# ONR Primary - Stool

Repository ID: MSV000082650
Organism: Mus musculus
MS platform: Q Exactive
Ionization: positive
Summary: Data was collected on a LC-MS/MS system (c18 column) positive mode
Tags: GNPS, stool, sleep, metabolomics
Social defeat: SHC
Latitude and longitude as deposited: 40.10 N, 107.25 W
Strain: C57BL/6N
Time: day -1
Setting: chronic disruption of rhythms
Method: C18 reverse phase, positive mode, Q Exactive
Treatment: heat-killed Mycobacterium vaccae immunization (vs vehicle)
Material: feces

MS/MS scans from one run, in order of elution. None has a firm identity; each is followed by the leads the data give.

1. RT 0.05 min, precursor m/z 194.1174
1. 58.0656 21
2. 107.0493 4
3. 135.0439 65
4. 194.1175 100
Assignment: [M]+ of C11H16NO2; best candidate, uncertain: (4-carboxyphenyl)methyl-trimethylazanium, C[N+](C)(C)Cc1ccc(C(=O)O)cc1. Confidence 0.58.
Candidates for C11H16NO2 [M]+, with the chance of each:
  (4-carboxyphenyl)methyl-trimethylazanium, C[N+](C)(C)Cc1ccc(C(=O)O)cc1: 0.58
  (3-carboxyphenyl)methyl-trimethylazanium, C[N+](C)(C)Cc1cccc(C(=O)O)c1: 0.06
  not listed: 0.36
Annotated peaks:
  58.0656 = C3H8N+
  107.0493 = C7H7O+ (C4H9NO lost)
  135.0439 = C8H7O2+ (C3H9N lost)
  194.1175 = precursor

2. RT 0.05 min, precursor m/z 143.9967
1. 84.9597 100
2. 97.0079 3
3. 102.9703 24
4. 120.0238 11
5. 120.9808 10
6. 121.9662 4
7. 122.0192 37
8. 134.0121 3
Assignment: Reads as inorganic or metal-containing ion. A better scan would help confirm this. Confidence 0.78.

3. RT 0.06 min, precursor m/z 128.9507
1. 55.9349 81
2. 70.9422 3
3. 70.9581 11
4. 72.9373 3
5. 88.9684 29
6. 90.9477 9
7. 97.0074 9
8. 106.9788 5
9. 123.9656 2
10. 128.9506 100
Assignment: Reads as inorganic or metal-containing ion. Confidence 0.80.

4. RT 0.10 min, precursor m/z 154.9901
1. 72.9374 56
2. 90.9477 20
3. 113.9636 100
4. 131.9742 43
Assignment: Reads as inorganic or metal-containing ion. Confidence 0.80.

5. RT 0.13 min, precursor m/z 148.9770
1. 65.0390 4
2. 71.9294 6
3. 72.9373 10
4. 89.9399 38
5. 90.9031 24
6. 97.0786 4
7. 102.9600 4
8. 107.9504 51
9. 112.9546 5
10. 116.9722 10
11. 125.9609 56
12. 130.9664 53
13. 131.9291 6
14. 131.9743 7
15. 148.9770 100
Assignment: Reads as inorganic or metal-containing ion. Confidence 0.80.

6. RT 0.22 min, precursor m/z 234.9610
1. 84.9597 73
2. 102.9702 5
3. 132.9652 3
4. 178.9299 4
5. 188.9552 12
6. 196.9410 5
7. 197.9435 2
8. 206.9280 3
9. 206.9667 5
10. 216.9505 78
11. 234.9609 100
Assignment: Reads as inorganic or metal-containing ion. Confidence 0.80.

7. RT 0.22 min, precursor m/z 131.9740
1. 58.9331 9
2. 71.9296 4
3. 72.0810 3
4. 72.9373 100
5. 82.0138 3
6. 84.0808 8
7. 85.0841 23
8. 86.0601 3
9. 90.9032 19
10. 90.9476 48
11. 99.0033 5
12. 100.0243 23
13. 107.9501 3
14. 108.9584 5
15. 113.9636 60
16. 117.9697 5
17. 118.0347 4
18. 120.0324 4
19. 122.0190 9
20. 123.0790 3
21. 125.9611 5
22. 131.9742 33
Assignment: Likely iron adduct ion: FeC2H6NO2+. Confidence 0.97.

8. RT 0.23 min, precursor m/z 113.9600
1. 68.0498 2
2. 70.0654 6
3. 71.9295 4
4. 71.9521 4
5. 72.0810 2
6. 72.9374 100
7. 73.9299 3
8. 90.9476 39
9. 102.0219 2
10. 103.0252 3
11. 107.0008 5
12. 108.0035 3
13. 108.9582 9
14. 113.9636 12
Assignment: Reads as inorganic or metal-containing ion. Confidence 0.80.
